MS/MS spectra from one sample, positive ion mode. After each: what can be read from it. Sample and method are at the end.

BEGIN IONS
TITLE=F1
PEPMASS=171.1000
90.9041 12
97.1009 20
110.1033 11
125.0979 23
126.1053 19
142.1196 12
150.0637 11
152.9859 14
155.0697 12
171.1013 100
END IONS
Small ions: 155.0697 C8H11O3+, 97.1009 C7H13+. No confident formula. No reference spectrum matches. tR 2.8 min.

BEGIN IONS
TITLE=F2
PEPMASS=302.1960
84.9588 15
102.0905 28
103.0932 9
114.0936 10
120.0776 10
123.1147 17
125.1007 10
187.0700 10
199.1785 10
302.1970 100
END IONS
No confident formula. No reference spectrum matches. tR 2.2 min.

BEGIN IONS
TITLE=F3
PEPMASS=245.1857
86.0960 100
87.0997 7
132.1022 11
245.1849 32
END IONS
Tentatively H-Leu-Ile-OH, CCC(C)C(NC(=O)C(N)CC(C)C)C(=O)O or a related isomer (C12H24N2O3, [M+H]+). Estimated probability 0.52. tR 2.7 min.
Candidates for C12H24N2O3 [M+H]+, with the chance of each: Isoleucylisoleucine, CCC(C)C(N)C(=O)NC(C(=O)O)C(C)CC (6%) | Leucylleucine, CC(C)CC(N)C(=O)NC(CC(C)C)C(=O)O (5%) | H-Leu-Ile-OH, CCC(C)C(NC(=O)C(N)CC(C)C)C(=O)O (5%) | H-Ile-Leu-OH, CCC(C)C(N)C(=O)NC(CC(C)C)C(=O)O (4%) | other (80%)
Peak assignments: 86.0960 = C5H12N+ (C7H13NO3 lost) | 132.1022 = C6H14NO2+ (C6H11NO lost) | 245.1849 = precursor

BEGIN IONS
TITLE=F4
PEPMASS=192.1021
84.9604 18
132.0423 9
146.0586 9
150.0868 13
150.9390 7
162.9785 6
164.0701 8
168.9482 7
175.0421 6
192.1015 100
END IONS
Ion formula probably C11H14NO2+. A better scan would help confirm this. tR 2.8 min.

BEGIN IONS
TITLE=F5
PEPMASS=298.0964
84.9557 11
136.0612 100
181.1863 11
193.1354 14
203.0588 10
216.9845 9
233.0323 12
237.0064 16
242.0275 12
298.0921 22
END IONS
Tentatively 5'-methylthioadenosine, CSCC1OC(n2cnc3c(N)ncnc32)C(O)C1O or a related isomer (C11H15N5O3S, [M+H]+). Estimated probability 0.56. tR 2.2 min.
Candidates for C11H15N5O3S [M+H]+, with the chance of each: 5'-methylthioadenosine, CSCC1OC(n2cnc3c(N)ncnc32)C(O)C1O (10%) | CC1(n2cnc3c(N)ncnc32)OC(CO)C(O)C1S (6%) | CSC1C(O)C(CO)OC1n1cnc2c(N)ncnc21 (4%) | other (80%)
Peak assignments: 136.0612 = C5H6N5+ (C6H10O3S lost) | 203.0588 = C6H11N4O2S+ (C5H5NO lost)

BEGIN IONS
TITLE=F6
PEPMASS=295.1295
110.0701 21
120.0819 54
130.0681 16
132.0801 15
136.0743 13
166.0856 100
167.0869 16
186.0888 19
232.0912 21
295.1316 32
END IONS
Tentatively Glutamylphenylalanine, NC(CCC(=O)NC(Cc1ccccc1)C(=O)O)C(=O)O (C14H18N2O5, [M+H]+). tR 2.3 min.

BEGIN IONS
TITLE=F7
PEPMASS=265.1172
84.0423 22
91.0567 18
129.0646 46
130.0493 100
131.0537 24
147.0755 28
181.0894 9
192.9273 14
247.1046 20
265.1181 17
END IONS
[M+H]+ of C13H16N2O4; probably Phenylacetylglutamine, NC(=O)CCC(NC(=O)Cc1ccccc1)C(=O)O or a near isomer. Estimated probability 0.76. tR 2.3 min.
Candidates for C13H16N2O4 [M+H]+, with the chance of each: Phenylacetylglutamine, NC(=O)CCC(NC(=O)Cc1ccccc1)C(=O)O (36%) | other (64%)
Peak assignments: 129.0646 = C5H9N2O2+ (C8H8O2 lost) | 130.0493 = C5H8NO3+ (C8H9NO lost) | 147.0755 = C5H11N2O3+ (C8H6O lost) | 265.1181 = precursor

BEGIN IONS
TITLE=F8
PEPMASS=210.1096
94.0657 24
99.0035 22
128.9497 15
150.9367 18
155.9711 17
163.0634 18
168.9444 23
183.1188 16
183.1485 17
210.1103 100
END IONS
Ion formula C9H17NNaO3+; adduct and structure open. This ion alone may not settle the call. Much of the strong signal is not assigned to this ion. tR 2.8 min.

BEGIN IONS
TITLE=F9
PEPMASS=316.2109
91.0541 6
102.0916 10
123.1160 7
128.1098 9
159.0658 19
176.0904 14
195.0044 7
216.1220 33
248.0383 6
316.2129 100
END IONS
Small ions: 159.0658 C8H7N4+, 123.1160 C9H15+, 102.0916 C5H12NO+, 91.0541 C7H7+. Possible markers: 91.0541 (benzyl or tropylium). No confident formula. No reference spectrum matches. tR 2.4 min.

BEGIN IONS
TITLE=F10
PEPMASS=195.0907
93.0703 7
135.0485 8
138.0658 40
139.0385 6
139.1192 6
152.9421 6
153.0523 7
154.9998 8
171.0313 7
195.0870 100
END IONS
No confident formula. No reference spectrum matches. tR 2.3 min.

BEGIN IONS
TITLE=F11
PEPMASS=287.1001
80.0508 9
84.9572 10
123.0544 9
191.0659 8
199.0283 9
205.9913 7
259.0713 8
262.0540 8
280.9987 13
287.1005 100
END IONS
Ion formula probably C13H16N2NaO4+. A better scan would help confirm this. tR 2.5 min.

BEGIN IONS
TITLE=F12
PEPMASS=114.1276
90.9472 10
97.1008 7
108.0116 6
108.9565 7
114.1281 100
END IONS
Ion formula C7H16N+; adduct and structure open. tR 2.6 min.

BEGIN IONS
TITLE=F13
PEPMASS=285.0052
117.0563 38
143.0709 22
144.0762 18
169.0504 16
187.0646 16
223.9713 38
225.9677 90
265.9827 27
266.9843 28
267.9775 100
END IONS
Neutral losses: NH3 to 267.9775. No confident formula. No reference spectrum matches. tR 2.9 min.

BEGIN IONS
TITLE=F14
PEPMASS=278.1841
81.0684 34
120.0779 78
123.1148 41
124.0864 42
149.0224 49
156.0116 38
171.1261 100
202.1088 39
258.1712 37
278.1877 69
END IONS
Small ions: 124.0864 C6H10N3+. No confident formula. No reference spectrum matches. tR 2.9 min.

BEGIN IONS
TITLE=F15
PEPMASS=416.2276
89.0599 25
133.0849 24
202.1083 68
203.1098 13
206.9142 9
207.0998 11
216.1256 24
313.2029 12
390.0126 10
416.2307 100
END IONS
Small ions: 89.0599 C4H9O2+. Possible markers: 89.0599 (polyethylene glycol unit). No confident formula. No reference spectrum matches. tR 2.9 min.

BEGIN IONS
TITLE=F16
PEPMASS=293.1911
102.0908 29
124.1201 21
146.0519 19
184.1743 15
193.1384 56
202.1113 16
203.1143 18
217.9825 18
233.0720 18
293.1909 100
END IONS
No confident formula. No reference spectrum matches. tR 2.6 min.

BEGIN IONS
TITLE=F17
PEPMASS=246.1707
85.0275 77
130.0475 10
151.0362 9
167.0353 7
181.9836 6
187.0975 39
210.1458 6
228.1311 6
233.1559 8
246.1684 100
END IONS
Ion formula C12H24NO4+; adduct and structure open. A better scan would help confirm this. Estimated probability 0.97. tR 2.4 min.
Peak assignments: 85.0275 = C4H5O2+ (C8H19NO2 lost) | 246.1684 = precursor

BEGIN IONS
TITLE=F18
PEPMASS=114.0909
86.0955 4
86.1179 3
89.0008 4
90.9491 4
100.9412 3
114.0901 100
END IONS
Ion formula probably C6H12NO+. tR 2.2 min.

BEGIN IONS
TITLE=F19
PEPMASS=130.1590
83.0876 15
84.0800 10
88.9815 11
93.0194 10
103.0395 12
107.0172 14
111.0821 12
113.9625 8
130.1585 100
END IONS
Ion formula probably C8H20N+. tR 2.4 min.

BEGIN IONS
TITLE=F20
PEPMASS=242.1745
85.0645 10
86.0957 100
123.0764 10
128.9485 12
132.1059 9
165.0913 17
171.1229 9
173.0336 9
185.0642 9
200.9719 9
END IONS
Ion C13H24NO3+, likely [M+H]+ of C13H23NO3; structure open. Likely class: Carboxylic acids and derivatives. Estimated probability 0.79. tR 2.6 min.
Candidates for C13H23NO3 [M+H]+, with the chance of each: 2-(hept-6-enoylamino)hexanoic acid, C=CCCCCC(=O)NC(CCCC)C(=O)O (6%) | 2-(3-cyclobutylpropanoylamino)-4-methylpentanoic acid, CC(C)CC(NC(=O)CCC1CCC1)C(=O)O (5%) | C=CCCCCC(=O)NC(CC(C)C)C(=O)O (in silico) (4%) | other (85%)
Peak assignments: 85.0645 = C5H9O+ (C8H15NO2 lost) | 86.0957 = C5H12N+ (C8H12O3 lost) | 165.0913 = C10H13O2+ (C3H11NO lost)

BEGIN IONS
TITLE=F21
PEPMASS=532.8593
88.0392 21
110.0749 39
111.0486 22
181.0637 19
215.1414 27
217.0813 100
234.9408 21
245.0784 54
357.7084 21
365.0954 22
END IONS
Small ions: 88.0392 C3H6NO2+. No confident formula. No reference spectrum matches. tR 2.2 min.

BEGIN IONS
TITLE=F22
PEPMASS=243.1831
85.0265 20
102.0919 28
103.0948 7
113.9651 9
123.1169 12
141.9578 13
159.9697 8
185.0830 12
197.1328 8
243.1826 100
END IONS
Small ions: 123.1169 C9H15+. No confident formula. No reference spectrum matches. tR 2.3 min.

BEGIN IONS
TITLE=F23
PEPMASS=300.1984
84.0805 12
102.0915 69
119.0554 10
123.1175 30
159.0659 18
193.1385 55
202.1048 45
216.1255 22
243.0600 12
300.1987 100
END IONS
Small ions: 102.0915 C5H12NO+, 84.0805 C5H10N+. Possible markers: 84.0805 (lysine or pipecolate immonium). No confident formula. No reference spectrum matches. tR 2.9 min.

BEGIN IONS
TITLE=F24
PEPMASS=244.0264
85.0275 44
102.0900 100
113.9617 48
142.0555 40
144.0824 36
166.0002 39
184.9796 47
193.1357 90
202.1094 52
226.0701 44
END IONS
Small ions: 85.0275 C4H5O2+. No confident formula. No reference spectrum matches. tR 2.2 min.

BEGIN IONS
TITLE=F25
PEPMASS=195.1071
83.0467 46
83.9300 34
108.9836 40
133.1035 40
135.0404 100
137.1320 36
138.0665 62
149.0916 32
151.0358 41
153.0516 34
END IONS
Small ions: 149.0916 C5H13N2O3+. No confident formula. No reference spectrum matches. tR 2.2 min.

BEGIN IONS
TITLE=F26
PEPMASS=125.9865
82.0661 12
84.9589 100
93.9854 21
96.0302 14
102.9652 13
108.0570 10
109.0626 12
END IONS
Likely inorganic or metal-containing ion. A better scan would help confirm this. Estimated probability 0.75. tR 2.7 min.

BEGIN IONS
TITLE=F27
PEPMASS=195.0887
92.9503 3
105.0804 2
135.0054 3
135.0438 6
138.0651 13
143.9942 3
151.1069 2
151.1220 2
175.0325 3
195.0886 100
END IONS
No confident formula. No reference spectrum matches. tR 2.5 min.

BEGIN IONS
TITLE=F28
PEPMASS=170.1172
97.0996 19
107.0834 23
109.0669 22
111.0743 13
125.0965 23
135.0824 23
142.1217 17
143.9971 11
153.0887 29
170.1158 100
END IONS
Ion formula C9H16NO2+; adduct and structure open. tR 2.9 min.

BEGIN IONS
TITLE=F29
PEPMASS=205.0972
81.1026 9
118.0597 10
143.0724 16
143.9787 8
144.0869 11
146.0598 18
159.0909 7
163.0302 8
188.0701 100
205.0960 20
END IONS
Ion C11H13N2O2+, likely [M+H]+ of C11H12N2O2; structure open. Estimated probability 0.90. tR 2.3 min.
Candidates for C11H12N2O2 [M+H]+, with the chance of each: Tryptophan, NC(Cc1c[nH]c2ccccc12)C(=O)O (26%) | 2-(1H-indol-3-ylmethylamino)acetic acid, O=C(O)CNCc1c[nH]c2ccccc12 (4%) | other (70%)
Peak assignments: 143.0724 = C10H9N+• | 146.0598 = C9H8NO+ (C2H5NO lost) | 159.0909 = C10H11N2+ (CH2O2 lost) | 188.0701 = C11H10NO2+ (NH3 lost) | 205.0960 = precursor

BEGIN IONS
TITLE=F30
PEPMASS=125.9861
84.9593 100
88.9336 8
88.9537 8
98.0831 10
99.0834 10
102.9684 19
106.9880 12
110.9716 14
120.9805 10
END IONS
Likely calcium adduct ion: CaC3H4NO2+. Estimated probability 0.63. tR 2.3 min.

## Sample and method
Organism: Homo sapiens
Instrument: maXis 4G
Preparation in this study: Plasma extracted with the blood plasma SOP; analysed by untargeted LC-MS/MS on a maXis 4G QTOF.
Material: blood plasma
Clinical group: healthy
Study: Nobel twin study blood plasma
MassIVE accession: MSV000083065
